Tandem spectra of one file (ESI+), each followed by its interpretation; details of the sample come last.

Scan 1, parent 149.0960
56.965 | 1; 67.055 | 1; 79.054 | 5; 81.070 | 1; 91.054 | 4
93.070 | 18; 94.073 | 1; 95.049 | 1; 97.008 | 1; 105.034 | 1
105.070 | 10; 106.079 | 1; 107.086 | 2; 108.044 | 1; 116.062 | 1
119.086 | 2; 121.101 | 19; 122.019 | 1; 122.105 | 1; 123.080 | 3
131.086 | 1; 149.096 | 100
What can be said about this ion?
Likely formula C10H12O ([M+H]+, ion C10H13O+). (p = 0.71). Eluted at 286 s.
Ranked candidates for C10H12O [M+H]+: Mesitaldehyde, Cc1cc(C)c(C=O)c(C)c1, p=0.09; Cuminaldehyde, CC(C)c1ccc(C=O)cc1, p=0.03; 2,4,5-trimethylbenzaldehyde, Cc1cc(C)c(C=O)cc1C, p=0.03; something else, p=0.85
Fragment ions: 149.096 precursor; 123.080 C8H11O+ loss of C2H2; 119.086 C9H11+ loss of CH2O; 107.086 C8H11+ loss of C2H2O; 105.070 C8H9+ loss of C2H4O; 105.034 C7H5O+ loss of C3H8; 95.049 C6H7O+ loss of C4H6; 93.070 C7H9+ loss of C3H4O; 91.054 C7H7+ loss of C3H6O; 81.070 C6H9+ loss of C4H4O; 79.054 C6H7+ loss of C4H6O; 67.055 C5H7+ loss of C5H6O

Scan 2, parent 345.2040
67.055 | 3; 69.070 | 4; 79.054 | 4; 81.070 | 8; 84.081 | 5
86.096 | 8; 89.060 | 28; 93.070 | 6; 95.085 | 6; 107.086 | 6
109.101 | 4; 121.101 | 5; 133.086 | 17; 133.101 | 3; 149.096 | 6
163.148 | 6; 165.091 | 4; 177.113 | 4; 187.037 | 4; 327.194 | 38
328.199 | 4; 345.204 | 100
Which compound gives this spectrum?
Losses from the precursor: H2O to 327.194. Low-mass fragments fit 165.091 C10H13O2+, 163.148 C12H19+, 149.096 C10H13O+, 109.101 C8H13+, 107.086 C8H11+, 95.085 C7H11+, 93.070 C7H9+, 89.060 C4H9O2+, 86.096 C5H12N+, 84.081 C5H10N+, 81.070 C6H9+, 79.054 C6H7+, 69.070 C5H9+, 67.055 C5H7+. Possible markers: 89.060 (polyethylene glycol unit), 86.096 (leucine or isoleucine immonium). No confident formula. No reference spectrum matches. Eluted at 286 s.

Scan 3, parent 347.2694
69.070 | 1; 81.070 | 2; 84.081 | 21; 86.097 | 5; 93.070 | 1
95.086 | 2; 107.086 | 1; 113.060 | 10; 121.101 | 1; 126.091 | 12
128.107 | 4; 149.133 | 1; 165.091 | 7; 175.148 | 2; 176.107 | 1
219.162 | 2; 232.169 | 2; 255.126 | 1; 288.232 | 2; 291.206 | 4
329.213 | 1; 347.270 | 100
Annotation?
Tentative composition C21H35N2O2+. This ion alone may not settle the call. (p = 0.52). Eluted at 287 s.
Fragment ions: 347.270 precursor; 291.206 C17H27N2O2+ loss of C4H8; 288.232 C19H30NO+ loss of C2H5NO; 232.169 C15H22NO+; 176.107 C11H14NO+; 175.148 C13H19+; 165.091 C10H13O2+; 149.133 C11H17+; 128.107 C7H14NO+; 126.091 C7H12NO+; 113.060 C6H9O2+; 107.086 C8H11+; 95.086 C7H11+; 93.070 C7H9+; 86.097 C5H12N+; 84.081 C5H10N+; 81.070 C6H9+; 69.070 C5H9+

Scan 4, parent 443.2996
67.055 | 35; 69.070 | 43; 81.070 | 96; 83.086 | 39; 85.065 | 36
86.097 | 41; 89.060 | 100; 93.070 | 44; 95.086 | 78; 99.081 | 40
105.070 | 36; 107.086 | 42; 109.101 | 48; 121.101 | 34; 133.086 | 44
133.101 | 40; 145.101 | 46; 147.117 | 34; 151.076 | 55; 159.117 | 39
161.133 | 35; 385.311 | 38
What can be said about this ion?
Low-mass fragments fit 161.133 C12H17+, 159.117 C12H15+, 151.076 C9H11O2+, 147.117 C11H15+, 145.101 C11H13+, 109.101 C8H13+, 107.086 C8H11+, 105.070 C8H9+, 99.081 C6H11O+, 95.086 C7H11+, 93.070 C7H9+, 89.060 C4H9O2+, 86.097 C5H12N+, 85.065 C5H9O+, 83.086 C6H11+, 81.070 C6H9+, 69.070 C5H9+, 67.055 C5H7+. Possible markers: 89.060 (polyethylene glycol unit), 86.097 (leucine or isoleucine immonium). No confident formula. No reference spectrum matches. Eluted at 287 s.

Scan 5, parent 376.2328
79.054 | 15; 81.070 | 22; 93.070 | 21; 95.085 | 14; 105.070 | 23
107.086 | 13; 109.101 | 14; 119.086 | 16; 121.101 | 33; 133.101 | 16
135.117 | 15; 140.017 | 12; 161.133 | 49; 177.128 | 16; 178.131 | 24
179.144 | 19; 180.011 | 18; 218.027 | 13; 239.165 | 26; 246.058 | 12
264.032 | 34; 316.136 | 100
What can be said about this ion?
Tentative composition C18H34NO7+. (p = 0.78). Eluted at 287 s.
Fragment ions: 239.165 C14H23O3+; 179.144 C12H19O+; 177.128 C12H17O+; 161.133 C12H17+; 135.117 C10H15+; 119.086 C9H11+; 109.101 C8H13+; 107.086 C8H11+; 105.070 C8H9+; 95.085 C7H11+; 93.070 C7H9+; 81.070 C6H9+; 79.054 C6H7+

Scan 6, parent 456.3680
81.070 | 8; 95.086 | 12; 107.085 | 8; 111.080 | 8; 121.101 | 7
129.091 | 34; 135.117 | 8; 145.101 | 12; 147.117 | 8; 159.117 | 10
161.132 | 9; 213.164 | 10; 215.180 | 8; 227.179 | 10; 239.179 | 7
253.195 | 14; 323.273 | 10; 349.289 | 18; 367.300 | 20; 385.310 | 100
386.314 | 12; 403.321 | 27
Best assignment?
Tentatively CC(O)C(O)CCC(C)C1CCC2C3C(O)CC4CC(O)CCC4(C)C3CC(O)C12C or a related isomer (C26H46O5, [M+NH4]+). Likely class: Steroids and steroid derivatives. (p = 0.52). Eluted at 288 s.
Ranked candidates for C26H46O5 [M+NH4]+: CC(O)C(O)CCC(C)C1CCC2C3C(O)CC4CC(O)CCC4(C)C3CC(O)C12C, p=0.22; CC(CCC(O)CCO)C1CCC2C3C(O)CC4CC(O)CCC4(C)C3CC(O)C12C, p=0.13; something else, p=0.65
Fragment ions: 403.321 C26H43O3+ loss of 2 H2O + NH3; 385.310 C26H41O2+ loss of H9NO3; 367.300 C26H39O+ loss of H11NO4; 323.273 C24H35+; 239.179 C18H23+; 227.179 C17H23+; 215.180 C16H23+; 213.164 C16H21+; 161.132 C12H17+; 159.117 C12H15+; 147.117 C11H15+; 145.101 C11H13+; 135.117 C10H15+; 129.091 C7H13O2+; 111.080 C7H11O+; 107.085 C8H11+; 95.086 C7H11+; 81.070 C6H9+

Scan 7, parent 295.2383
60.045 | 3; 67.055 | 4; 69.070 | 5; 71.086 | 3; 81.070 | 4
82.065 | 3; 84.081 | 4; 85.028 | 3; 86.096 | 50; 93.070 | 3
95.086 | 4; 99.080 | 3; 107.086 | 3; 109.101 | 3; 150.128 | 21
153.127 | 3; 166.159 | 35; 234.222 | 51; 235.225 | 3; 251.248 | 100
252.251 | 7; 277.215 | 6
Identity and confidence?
Tentative composition C17H31N2O2+. (p = 0.53). Eluted at 289 s.
Fragment ions: 251.248 C16H31N2+ loss of CO2; 234.222 C16H28N+ loss of CH3NO2; 166.159 C11H20N+; 150.128 C10H16N+; 86.096 C5H12N+; 84.081 C5H10N+; 81.070 C6H9+; 69.070 C5H9+

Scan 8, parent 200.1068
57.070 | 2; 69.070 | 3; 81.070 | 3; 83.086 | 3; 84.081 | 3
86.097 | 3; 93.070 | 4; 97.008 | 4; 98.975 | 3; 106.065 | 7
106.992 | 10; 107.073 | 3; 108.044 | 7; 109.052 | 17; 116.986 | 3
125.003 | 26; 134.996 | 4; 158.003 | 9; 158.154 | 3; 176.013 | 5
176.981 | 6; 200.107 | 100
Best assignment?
Likely formula C13H13NO ([M+H]+, ion C13H14NO+). Eluted at 290 s.

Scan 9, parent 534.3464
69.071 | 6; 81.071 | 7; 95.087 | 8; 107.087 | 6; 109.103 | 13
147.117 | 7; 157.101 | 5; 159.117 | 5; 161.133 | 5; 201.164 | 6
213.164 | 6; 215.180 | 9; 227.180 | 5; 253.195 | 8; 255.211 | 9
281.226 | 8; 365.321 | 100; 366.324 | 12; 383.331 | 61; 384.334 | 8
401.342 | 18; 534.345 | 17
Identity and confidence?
Composition C27H52NO7S+; not identified further. A better scan would help confirm this. Eluted at 290 s.

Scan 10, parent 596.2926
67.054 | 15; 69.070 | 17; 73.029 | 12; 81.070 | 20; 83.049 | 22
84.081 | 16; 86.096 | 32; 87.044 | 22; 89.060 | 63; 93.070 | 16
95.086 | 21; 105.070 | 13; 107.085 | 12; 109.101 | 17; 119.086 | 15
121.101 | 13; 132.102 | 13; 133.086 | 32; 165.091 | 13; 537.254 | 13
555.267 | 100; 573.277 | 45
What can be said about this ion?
Low-mass fragments fit 132.102 C6H14NO2+, 119.086 C9H11+, 109.101 C8H13+, 107.085 C8H11+, 105.070 C8H9+, 95.086 C7H11+, 93.070 C7H9+, 89.060 C4H9O2+, 87.044 C4H7O2+, 86.096 C5H12N+, 84.081 C5H10N+, 83.049 C5H7O+, 81.070 C6H9+, 73.029 C3H5O2+, 69.070 C5H9+, 67.054 C5H7+. Possible markers: 89.060 (polyethylene glycol unit), 86.096 (leucine or isoleucine immonium), 84.081 (lysine or pipecolate immonium). No confident formula. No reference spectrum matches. Eluted at 291 s.

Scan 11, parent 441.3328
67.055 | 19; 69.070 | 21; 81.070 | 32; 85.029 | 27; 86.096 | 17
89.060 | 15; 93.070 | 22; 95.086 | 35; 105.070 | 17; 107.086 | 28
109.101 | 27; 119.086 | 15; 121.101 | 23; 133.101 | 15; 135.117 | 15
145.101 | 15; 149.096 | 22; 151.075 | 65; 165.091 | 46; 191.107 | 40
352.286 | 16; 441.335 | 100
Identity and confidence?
Ranked ion formulas (unconfirmed): C24H45N2O5+, score 0.53. Under C24H45N2O5+: fragments: 352.286 C21H38NO3+, 191.107 C12H15O2+, 165.091 C10H13O2+, 151.075 C9H11O2+, 149.096 C10H13O+, 145.101 C11H13+, 135.117 C10H15+, 119.086 C9H11+, 109.101 C8H13+, 107.086 C8H11+, 105.070 C8H9+, 95.086 C7H11+, 93.070 C7H9+, 86.096 C5H12N+, 85.029 C4H5O2+, 81.070 C6H9+, 69.070 C5H9+, 67.055 C5H7+. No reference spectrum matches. Eluted at 292 s.

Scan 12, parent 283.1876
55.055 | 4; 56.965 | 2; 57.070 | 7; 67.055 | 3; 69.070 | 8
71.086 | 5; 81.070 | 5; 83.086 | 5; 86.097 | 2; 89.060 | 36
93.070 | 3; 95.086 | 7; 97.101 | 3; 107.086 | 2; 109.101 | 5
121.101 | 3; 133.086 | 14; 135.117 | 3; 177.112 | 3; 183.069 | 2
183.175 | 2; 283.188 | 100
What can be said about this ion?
Likely formula C14H28O4 ([M+Na]+, ion C14H28NaO4+). (p = 0.77). Eluted at 292 s.
Fragment ions: 283.188 precursor; 183.175 C12H23O+; 135.117 C10H15+; 109.101 C8H13+; 107.086 C8H11+; 97.101 C7H13+; 95.086 C7H11+; 93.070 C7H9+; 83.086 C6H11+; 81.070 C6H9+; 71.086 C5H11+; 69.070 C5H9+; 67.055 C5H7+; 57.070 C4H9+; 55.055 C4H7+

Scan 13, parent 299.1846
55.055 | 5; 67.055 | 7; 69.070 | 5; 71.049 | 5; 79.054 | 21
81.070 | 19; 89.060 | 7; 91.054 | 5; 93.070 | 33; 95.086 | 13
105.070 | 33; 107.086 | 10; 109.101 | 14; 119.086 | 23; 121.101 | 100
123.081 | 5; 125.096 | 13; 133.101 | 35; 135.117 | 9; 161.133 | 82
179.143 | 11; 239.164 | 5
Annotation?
Likely formula C16H26O5 ([M+H]+, ion C16H27O5+). (p = 0.75). Eluted at 292 s.
Fragment ions: 239.164 C14H23O3+ loss of C2H4O2; 179.143 C12H19O+; 161.133 C12H17+; 135.117 C10H15+; 125.096 C8H13O+; 123.081 C8H11O+; 119.086 C9H11+; 109.101 C8H13+; 107.086 C8H11+; 105.070 C8H9+; 95.086 C7H11+; 93.070 C7H9+; 91.054 C7H7+; 89.060 C4H9O2+; 81.070 C6H9+; 79.054 C6H7+; 71.049 C4H7O+; 69.070 C5H9+; 67.055 C5H7+; 55.055 C4H7+

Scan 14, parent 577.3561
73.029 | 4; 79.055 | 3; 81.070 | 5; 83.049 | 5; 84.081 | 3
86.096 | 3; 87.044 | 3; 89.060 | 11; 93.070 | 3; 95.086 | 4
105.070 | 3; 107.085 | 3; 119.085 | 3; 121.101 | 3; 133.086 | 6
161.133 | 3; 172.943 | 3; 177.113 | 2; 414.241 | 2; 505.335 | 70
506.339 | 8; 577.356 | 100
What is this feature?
Low-mass fragments fit 95.086 C7H11+, 89.060 C4H9O2+, 83.049 C5H7O+, 81.070 C6H9+, 73.029 C3H5O2+. Possible markers: 89.060 (polyethylene glycol unit). No confident formula. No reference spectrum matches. Eluted at 294 s.

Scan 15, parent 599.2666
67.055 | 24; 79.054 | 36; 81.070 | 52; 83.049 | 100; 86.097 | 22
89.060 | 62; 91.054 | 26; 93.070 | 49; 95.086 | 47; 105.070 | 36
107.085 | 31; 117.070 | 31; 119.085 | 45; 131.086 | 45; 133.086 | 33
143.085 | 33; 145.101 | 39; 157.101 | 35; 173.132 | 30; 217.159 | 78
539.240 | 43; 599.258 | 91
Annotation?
Low-mass fragments fit 173.132 C13H17+, 157.101 C12H13+, 145.101 C11H13+, 143.085 C11H11+, 131.086 C10H11+, 119.085 C9H11+, 117.070 C9H9+, 107.085 C8H11+, 105.070 C8H9+, 95.086 C7H11+, 93.070 C7H9+, 91.054 C7H7+, 89.060 C4H9O2+, 86.097 C5H12N+, 83.049 C5H7O+, 81.070 C6H9+, 79.054 C6H7+, 67.055 C5H7+. Possible markers: 91.054 (benzyl or tropylium), 89.060 (polyethylene glycol unit), 86.097 (leucine or isoleucine immonium). No confident formula. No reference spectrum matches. Eluted at 294 s.

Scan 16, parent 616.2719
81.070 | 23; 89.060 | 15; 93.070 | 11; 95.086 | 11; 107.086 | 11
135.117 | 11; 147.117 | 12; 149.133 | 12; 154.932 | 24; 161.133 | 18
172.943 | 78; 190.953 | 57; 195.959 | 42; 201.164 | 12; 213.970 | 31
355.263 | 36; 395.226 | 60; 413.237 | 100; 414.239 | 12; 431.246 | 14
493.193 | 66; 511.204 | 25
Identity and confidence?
Low-mass fragments fit 161.133 C12H17+, 149.133 C11H17+, 147.117 C11H15+, 135.117 C10H15+, 107.086 C8H11+, 95.086 C7H11+, 93.070 C7H9+, 89.060 C4H9O2+, 81.070 C6H9+. Possible markers: 89.060 (polyethylene glycol unit). No confident formula. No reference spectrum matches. Eluted at 294 s.

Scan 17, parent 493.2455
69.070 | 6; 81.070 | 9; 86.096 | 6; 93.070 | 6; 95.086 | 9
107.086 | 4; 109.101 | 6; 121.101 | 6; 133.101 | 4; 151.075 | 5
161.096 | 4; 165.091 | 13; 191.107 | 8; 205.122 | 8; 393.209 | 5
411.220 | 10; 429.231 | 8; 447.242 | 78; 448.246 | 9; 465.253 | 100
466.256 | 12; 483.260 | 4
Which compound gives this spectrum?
Losses from the precursor: CH2O2 to 447.242. Low-mass fragments fit 109.101 C8H13+, 95.086 C7H11+, 93.070 C7H9+, 86.096 C5H12N+, 81.070 C6H9+, 69.070 C5H9+. No confident formula. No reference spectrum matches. Eluted at 295 s.

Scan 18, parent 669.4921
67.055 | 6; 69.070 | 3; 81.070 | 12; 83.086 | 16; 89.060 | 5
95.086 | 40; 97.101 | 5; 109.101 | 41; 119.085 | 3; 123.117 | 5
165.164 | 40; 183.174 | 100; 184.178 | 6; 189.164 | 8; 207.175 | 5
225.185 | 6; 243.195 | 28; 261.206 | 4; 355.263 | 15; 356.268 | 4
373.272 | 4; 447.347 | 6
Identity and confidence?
Ranked ion formulas (unconfirmed): C38H69O9+, score 0.76. If right, neutral C38H68O9, [M+H]+. Under C38H69O9+: fragment formulas: 447.347 C28H47O4+, 355.263 C24H35O2+, 261.206 C14H29O4+, 243.195 C14H27O3+, 225.185 C14H25O2+, 207.175 C14H23O+, 189.164 C14H21+, 183.174 C12H23O+, 165.164 C12H21+, 123.117 C9H15+, 109.101 C8H13+, 97.101 C7H13+, 95.086 C7H11+, 83.086 C6H11+, 81.070 C6H9+, 67.055 C5H7+. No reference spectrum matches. Eluted at 295 s.

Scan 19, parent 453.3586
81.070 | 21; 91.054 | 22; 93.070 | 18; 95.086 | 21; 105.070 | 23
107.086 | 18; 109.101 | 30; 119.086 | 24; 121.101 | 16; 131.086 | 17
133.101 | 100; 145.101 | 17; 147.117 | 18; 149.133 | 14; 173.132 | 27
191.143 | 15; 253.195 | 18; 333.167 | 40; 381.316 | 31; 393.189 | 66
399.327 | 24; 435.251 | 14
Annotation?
Tentatively 5beta-cholestane-3alpha,7alpha,12alpha,24,26-pentol, CC(CO)C(O)CCC(C)C1CCC2C3C(O)CC4CC(O)CCC4(C)C3CC(O)C12C or a related isomer (C27H48O5, [M+H]+). Likely class: Steroids and steroid derivatives. (p = 0.70). Eluted at 295 s.
Fragment ions: 399.327 C27H43O2+ loss of 3 H2O; 381.316 C27H41O+ loss of H8O4; 191.143 C13H19O+; 173.132 C13H17+; 149.133 C11H17+; 147.117 C11H15+; 145.101 C11H13+; 131.086 C10H11+; 119.086 C9H11+; 109.101 C8H13+; 107.086 C8H11+; 105.070 C8H9+; 95.086 C7H11+; 93.070 C7H9+; 91.054 C7H7+; 81.070 C6H9+

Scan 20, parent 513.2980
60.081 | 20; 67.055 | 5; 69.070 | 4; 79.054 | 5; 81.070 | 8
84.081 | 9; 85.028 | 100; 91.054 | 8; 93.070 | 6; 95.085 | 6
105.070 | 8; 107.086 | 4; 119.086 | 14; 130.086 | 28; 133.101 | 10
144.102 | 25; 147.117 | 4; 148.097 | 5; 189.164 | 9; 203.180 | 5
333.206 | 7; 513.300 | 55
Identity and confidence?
Low-mass fragments fit 144.102 C7H14NO2+, 130.086 C6H12NO2+, 119.086 C9H11+, 105.070 C8H9+, 95.085 C7H11+, 93.070 C7H9+, 91.054 C7H7+, 85.028 C4H5O2+, 84.081 C5H10N+, 81.070 C6H9+, 79.054 C6H7+, 67.055 C5H7+, 60.081 C3H10N+. Possible markers: 85.028 (the acylcarnitine marker). Ranked ion formulas (unconfirmed): C26H45N2O6S+, score 0.32. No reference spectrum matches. Eluted at 296 s.

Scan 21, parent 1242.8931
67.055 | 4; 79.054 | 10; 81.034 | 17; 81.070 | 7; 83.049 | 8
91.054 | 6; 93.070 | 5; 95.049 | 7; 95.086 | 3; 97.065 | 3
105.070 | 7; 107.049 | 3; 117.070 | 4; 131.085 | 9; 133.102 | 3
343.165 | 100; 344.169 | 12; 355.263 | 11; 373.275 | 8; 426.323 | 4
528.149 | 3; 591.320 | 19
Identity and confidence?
Low-mass fragments fit 131.085 C10H11+, 105.070 C8H9+, 95.049 C6H7O+, 91.054 C7H7+, 83.049 C5H7O+, 81.070 C6H9+, 81.034 C5H5O+, 79.054 C6H7+. No confident formula. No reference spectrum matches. Eluted at 296 s.

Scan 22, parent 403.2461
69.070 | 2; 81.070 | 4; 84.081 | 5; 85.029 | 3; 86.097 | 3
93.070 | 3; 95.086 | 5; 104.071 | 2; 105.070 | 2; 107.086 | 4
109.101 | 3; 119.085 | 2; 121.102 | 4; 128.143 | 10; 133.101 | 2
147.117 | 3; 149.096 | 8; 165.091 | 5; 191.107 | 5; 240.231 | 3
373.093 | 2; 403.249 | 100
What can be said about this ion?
Low-mass fragments fit 149.096 C10H13O+, 147.117 C11H15+, 128.143 C8H18N+, 119.085 C9H11+, 109.101 C8H13+, 107.086 C8H11+, 105.070 C8H9+, 104.071 C4H10NO2+, 95.086 C7H11+, 93.070 C7H9+, 86.097 C5H12N+, 85.029 C4H5O2+, 84.081 C5H10N+, 81.070 C6H9+, 69.070 C5H9+. Possible markers: 86.097 (leucine or isoleucine immonium), 84.081 (lysine or pipecolate immonium). No confident formula. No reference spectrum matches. Eluted at 297 s.

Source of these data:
Organism: Homo sapiens
Acquired on: Q Exactive
Study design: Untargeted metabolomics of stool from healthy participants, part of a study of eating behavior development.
Sample metadata: method: C18 RP-UHPLC, Q Exactive, positive mode; material: stool; extract: ethanol-water (9:1); clinical group: healthy
Project: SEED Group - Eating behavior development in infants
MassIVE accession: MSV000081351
